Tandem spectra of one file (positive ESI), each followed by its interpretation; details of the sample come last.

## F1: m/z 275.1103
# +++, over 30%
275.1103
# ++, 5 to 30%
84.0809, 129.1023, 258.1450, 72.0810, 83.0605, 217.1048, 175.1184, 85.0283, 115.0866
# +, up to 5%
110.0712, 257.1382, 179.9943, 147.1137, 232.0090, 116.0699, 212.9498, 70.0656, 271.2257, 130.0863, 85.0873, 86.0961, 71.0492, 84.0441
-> Low-mass fragments fit 130.0863 C6H12NO2+, 129.1023 C6H13N2O+, 116.0699 C5H10NO2+, 115.0866 C5H11N2O+, 110.0712 C5H8N3+, 86.0961 C5H12N+, 85.0283 C4H5O2+, 84.0809 C5H10N+, 84.0441 C4H6NO+, 83.0605 C4H7N2+, 72.0810 C4H10N+, 71.0492 C4H7O+, 70.0656 C4H8N+. Commonly read as 110.0712 (histidine immonium), 86.0961 (leucine or isoleucine immonium), 84.0809 (lysine or pipecolate immonium), though other structures fit. No formula scored well. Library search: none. It comes off at 0.8 min.

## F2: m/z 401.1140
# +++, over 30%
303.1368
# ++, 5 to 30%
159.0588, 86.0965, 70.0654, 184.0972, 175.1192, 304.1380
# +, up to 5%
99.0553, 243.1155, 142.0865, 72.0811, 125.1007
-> [M+H]+ of C13H25N2O8PS; best candidate, uncertain: S-acetylphosphopantotheine, CC(=O)SCCNC(=O)CCNC(=O)C(O)C(C)(C)COP(=O)(O)O. Class: Carboxylic acids and derivatives. Estimated probability 0.64. It comes off at 1.2 min.
Peak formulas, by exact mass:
  303.1368: C13H23N2O4S+ loss of H3PO4
  184.0972: C9H14NO3+
  159.0588: C6H11N2OS+
  99.0553: C4H7N2O+
  86.0965: C5H12N+
  70.0654: C4H8N+
Chance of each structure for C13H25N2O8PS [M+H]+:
  S-acetylphosphopantotheine, CC(=O)SCCNC(=O)CCNC(=O)C(O)C(C)(C)COP(=O)(O)O, p=0.64
  none of these, p=0.36

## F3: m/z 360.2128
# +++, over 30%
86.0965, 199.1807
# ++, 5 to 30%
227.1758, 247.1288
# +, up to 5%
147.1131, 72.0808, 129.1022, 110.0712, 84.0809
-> Likely formula C16H29N3O6 ([M+H]+, ion C16H30N3O6+). Estimated probability 1.00. It comes off at 1.3 min.
Peak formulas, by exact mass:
  247.1288: C10H19N2O5+ loss of C6H11NO
  227.1758: C12H23N2O2+ loss of C4H7NO4
  199.1807: C11H23N2O+ loss of C5H7NO5
  86.0965: C5H12N+
Chance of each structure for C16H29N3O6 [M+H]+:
  Ile-Ile-Asp, CCC(C)C(N)C(=O)NC(C(=O)NC(CC(=O)O)C(=O)O)C(C)CC, p=0.11
  Ile-Leu-Asp, CCC(C)C(N)C(=O)NC(CC(C)C)C(=O)NC(CC(=O)O)C(=O)O, p=0.09
  Leu-Ile-Asp, CCC(C)C(NC(=O)C(N)CC(C)C)C(=O)NC(CC(=O)O)C(=O)O, p=0.08
  Leu-Leu-Asp, CC(C)CC(N)C(=O)NC(CC(C)C)C(=O)NC(CC(=O)O)C(=O)O, p=0.06
  none of these, p=0.66

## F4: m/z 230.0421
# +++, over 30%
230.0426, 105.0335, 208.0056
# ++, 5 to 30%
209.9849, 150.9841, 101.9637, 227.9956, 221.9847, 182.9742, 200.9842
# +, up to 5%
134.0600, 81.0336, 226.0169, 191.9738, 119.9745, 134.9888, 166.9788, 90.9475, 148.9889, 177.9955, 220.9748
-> Probably not a sample metabolite as such: iron adduct ion, FeC9H18OS+. Estimated probability 0.74. It comes off at 1.5 min.

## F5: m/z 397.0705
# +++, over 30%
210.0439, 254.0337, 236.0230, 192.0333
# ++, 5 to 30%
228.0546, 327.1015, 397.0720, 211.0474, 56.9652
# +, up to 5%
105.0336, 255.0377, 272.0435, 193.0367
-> Ranked ion formulas (unconfirmed): C16H17N2O8S+, score 0.13. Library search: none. It comes off at 1.5 min.

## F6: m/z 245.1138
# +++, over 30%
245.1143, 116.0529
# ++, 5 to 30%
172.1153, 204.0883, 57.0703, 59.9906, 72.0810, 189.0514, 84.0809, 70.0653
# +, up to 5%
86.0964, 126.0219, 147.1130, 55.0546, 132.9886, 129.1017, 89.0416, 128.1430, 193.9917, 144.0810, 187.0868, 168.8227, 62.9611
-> Tentative composition C11H21N2S2+. Estimated probability 0.84. It comes off at 1.1 min.
Peak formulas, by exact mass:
  245.1143: precursor
  204.0883: C9H18NS2+ loss of C2H3N
  189.0514: C7H13N2S2+ loss of C4H8
  172.1153: C9H18NS+ loss of C2H3NS
  132.9886: C3H5N2S2+ loss of C8H16
  128.1430: C8H18N+ loss of C3H3NS2
  116.0529: C5H10NS+ loss of C6H11NS
  89.0416: C4H9S+ loss of C7H12N2S
  86.0964: C5H12N+ loss of C6H9NS2
  84.0809: C5H10N+ loss of C6H11NS2
  72.0810: C4H10N+ loss of C7H11NS2
  70.0653: C4H8N+ loss of C7H13NS2
  59.9906: CH2NS+ loss of C10H19NS
  57.0703: C4H9+ loss of C7H12N2S2
  55.0546: C4H7+ loss of C7H14N2S2

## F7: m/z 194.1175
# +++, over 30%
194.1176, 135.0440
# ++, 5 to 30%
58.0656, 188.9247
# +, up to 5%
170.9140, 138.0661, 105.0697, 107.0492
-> Tentatively (4-carboxyphenyl)methyl-trimethylazanium, C[N+](C)(C)Cc1ccc(C(=O)O)cc1 or a related isomer (C11H16NO2, [M]+). Class: Benzene and substituted derivatives. Estimated probability 0.51. It comes off at 1.1 min.
Peak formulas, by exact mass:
  194.1176: precursor
  135.0440: C8H7O2+ loss of C3H9N
  58.0656: C3H8N+ loss of C8H8O2
Chance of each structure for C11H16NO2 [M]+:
  (4-carboxyphenyl)methyl-trimethylazanium, C[N+](C)(C)Cc1ccc(C(=O)O)cc1, p=0.42
  (3-carboxyphenyl)methyl-trimethylazanium, C[N+](C)(C)Cc1cccc(C(=O)O)c1, p=0.03
  none of these, p=0.55

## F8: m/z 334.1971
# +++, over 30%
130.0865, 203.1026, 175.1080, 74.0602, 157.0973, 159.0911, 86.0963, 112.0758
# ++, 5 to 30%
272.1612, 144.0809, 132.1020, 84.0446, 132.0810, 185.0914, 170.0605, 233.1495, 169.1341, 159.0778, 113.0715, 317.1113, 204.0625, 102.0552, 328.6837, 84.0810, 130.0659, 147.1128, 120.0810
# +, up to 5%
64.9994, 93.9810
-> Tentatively Thr-Thr-Leu, CC(C)CC(NC(=O)C(NC(=O)C(N)C(C)O)C(C)O)C(=O)O or a related isomer (C14H27N3O6, [M+H]+). Estimated probability 0.51. It comes off at 1.0 min.
Peak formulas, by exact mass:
  272.1612: C12H22N3O4+ loss of C2H6O2
  233.1495: C10H21N2O4+ loss of C4H7NO2
  204.0625: C6H10N3O5+ loss of C8H18O
  203.1026: C8H15N2O4+ loss of C6H13NO2
  185.0914: C8H13N2O3+ loss of C6H15NO3
  175.1080: C7H15N2O3+ loss of C7H13NO3
  170.0605: C11H8NO+ loss of C3H20N2O5
  169.1341: C9H17N2O+ loss of C5H11NO5
  159.0911: C10H11N2+ loss of C4H17NO6
  157.0973: C7H13N2O2+ loss of C7H15NO4
  147.1128: C6H15N2O2+ loss of C8H13NO4
  144.0809: C10H10N+ loss of C4H18N2O6
  132.1020: C6H14NO2+
  132.0810: C9H10N+
  130.0865: C6H12NO2+
  130.0659: C9H8N+
  120.0810: C8H10N+
  113.0715: C5H9N2O+
  112.0758: C6H10NO+
  102.0552: C4H8NO2+
  86.0963: C5H12N+
  84.0810: C5H10N+
  84.0446: C4H6NO+
  74.0602: C3H8NO+
Chance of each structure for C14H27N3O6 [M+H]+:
  Thr-Thr-Leu, CC(C)CC(NC(=O)C(NC(=O)C(N)C(C)O)C(C)O)C(=O)O, p=0.15
  Thr-Thr-Ile, CCC(C)C(NC(=O)C(NC(=O)C(N)C(C)O)C(C)O)C(=O)O, p=0.11
  none of these, p=0.74

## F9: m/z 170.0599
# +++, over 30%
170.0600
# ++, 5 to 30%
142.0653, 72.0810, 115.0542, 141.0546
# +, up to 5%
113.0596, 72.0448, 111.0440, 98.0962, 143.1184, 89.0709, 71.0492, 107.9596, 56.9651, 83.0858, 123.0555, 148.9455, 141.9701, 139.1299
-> Likely formula C11H7NO ([M+H]+, ion C11H8NO+). It comes off at 0.9 min.

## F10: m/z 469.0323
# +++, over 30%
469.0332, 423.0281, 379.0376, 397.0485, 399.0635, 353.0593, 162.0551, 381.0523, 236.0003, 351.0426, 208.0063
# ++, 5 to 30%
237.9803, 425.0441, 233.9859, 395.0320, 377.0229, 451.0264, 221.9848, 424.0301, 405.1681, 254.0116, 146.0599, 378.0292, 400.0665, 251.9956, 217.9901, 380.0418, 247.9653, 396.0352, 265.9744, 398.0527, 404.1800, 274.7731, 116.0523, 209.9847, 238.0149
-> Losses from the precursor: CO2 to 425.0441, CH2O2 to 423.0281, C2H2O3 to 395.0320. Ranked ion formulas (unconfirmed): C21H13N2O9S+, score 0.28. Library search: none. It comes off at 1.6 min.

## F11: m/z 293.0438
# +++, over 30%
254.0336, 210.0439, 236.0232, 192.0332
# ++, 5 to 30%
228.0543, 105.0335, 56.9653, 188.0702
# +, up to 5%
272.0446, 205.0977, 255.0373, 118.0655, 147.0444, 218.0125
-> Probably not a sample metabolite as such: calcium adduct ion, CaC11H13N2O5+. Estimated probability 0.75. It comes off at 1.5 min.

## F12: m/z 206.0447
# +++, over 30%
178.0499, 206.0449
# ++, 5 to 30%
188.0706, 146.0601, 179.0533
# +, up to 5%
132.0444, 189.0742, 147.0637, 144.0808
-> Likely xanthurenic acid, O=C(O)c1cc(O)c2cccc(O)c2n1 (C10H7NO4, [M+H]+). Class: Quinolines and derivatives. Estimated probability 0.75. It comes off at 1.0 min.
Peak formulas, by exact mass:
  206.0449: precursor
  178.0499: C9H8NO3+ loss of CO
  132.0444: C8H6NO+ loss of C2H2O3
Chance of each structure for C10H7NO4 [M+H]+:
  xanthurenic acid, O=C(O)c1cc(O)c2cccc(O)c2n1, p=0.75
  none of these, p=0.25

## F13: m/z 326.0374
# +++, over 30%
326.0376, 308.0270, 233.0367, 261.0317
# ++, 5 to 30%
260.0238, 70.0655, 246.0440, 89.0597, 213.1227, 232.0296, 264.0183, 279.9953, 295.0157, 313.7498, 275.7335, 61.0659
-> Likely Urothion, CSc1c(C(O)CO)sc2nc3nc(N)[nH]c(=O)c3nc12 (C11H11N5O3S2, [M+H]+). Class: Pteridines and derivatives. Estimated probability 0.74. It comes off at 1.2 min.
Peak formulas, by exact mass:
  326.0376: precursor
  308.0270: C11H10N5O2S2+ loss of H2O
  279.9953: C9H6N5O2S2+ loss of C2H6O
  264.0183: C9H6N5O3S+ loss of C2H6S
  261.0317: C10H7N5O2S+•
  260.0238: C10H6N5O2S+ loss of CH6OS
  246.0440: C10H8N5OS+ loss of CH4O2S
  233.0367: C9H7N5OS+•
  232.0296: C9H6N5OS+ loss of C2H6O2S
  70.0655: C4H8N+
Chance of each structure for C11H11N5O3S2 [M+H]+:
  Urothion, CSc1c(C(O)CO)sc2nc3nc(N)[nH]c(=O)c3nc12, p=0.74
  none of these, p=0.26

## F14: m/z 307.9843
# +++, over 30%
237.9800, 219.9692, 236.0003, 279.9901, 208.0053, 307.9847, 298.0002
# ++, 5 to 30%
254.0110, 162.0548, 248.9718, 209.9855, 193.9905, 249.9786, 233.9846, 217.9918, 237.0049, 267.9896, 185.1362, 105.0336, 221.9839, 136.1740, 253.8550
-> Probably not a sample metabolite as such: iron adduct ion, FeC11H10NO6+. Estimated probability 0.86. It comes off at 1.6 min.

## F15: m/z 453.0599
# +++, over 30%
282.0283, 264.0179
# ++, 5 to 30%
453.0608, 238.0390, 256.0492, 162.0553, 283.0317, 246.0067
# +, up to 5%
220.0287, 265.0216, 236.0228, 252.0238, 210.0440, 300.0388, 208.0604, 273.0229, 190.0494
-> Ranked ion formulas (unconfirmed): C18H17N2O10S+, score 0.72. Top candidate: [M+H]+ of C18H16N2O10S. Assuming C18H17N2O10S+: main product ions: 282.0283 C8H12NO8S+, 264.0179 C8H10NO7S+, 246.0067 C8H8NO6S+, 162.0553 C9H8NO2+. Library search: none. It comes off at 1.6 min.

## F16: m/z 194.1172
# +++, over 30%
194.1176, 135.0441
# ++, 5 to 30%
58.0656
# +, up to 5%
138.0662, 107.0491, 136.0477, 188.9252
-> [M]+ of C11H16NO2; best candidate, uncertain: (4-carboxyphenyl)methyl-trimethylazanium, C[N+](C)(C)Cc1ccc(C(=O)O)cc1. Estimated probability 0.57. It comes off at 1.6 min.
Peak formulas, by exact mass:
  194.1176: precursor
  135.0441: C8H7O2+ loss of C3H9N
  107.0491: C7H7O+ loss of C4H9NO
  58.0656: C3H8N+ loss of C8H8O2
Chance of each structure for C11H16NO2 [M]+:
  (4-carboxyphenyl)methyl-trimethylazanium, C[N+](C)(C)Cc1ccc(C(=O)O)cc1, p=0.57
  (3-carboxyphenyl)methyl-trimethylazanium, C[N+](C)(C)Cc1cccc(C(=O)O)c1, p=0.06
  none of these, p=0.37

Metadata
Species: Mus musculus
Instrument: Q Exactive
Study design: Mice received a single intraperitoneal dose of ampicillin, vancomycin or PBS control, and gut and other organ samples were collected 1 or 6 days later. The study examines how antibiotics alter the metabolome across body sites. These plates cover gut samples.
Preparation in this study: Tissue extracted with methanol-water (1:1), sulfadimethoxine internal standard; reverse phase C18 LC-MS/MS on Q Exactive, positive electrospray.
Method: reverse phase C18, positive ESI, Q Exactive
Extract: methanol-water (1:1)
Dataset: ABX 3D Mouse Plates 1-16
Repository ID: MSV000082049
